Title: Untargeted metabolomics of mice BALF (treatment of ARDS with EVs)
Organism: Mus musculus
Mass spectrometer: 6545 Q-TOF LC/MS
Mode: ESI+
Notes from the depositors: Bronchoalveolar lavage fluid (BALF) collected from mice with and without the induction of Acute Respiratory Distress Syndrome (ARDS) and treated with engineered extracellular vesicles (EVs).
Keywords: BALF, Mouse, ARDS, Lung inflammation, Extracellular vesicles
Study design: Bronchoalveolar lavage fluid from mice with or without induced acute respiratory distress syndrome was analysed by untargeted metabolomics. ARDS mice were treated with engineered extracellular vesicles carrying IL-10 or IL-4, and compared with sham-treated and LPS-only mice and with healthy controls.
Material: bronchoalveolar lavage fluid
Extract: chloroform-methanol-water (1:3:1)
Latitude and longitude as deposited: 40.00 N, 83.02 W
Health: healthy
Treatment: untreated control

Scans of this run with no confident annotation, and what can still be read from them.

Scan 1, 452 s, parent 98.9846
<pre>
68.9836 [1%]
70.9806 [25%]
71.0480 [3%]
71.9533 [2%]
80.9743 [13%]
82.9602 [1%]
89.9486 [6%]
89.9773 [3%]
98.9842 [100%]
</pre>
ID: Reads as inorganic or metal-containing ion. This scan alone may not settle the call.

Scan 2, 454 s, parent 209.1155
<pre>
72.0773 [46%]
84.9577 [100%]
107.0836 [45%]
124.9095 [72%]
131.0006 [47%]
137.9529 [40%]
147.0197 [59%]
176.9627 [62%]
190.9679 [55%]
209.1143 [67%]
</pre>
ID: Best ion formula, uncertain: C10H18NaO3+. The call may need more than this one scan. Much of the strong signal is not assigned to this ion.

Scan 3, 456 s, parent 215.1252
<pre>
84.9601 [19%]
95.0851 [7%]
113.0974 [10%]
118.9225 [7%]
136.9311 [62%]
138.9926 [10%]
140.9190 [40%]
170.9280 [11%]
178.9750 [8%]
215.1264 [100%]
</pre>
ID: No formula scored well. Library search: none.
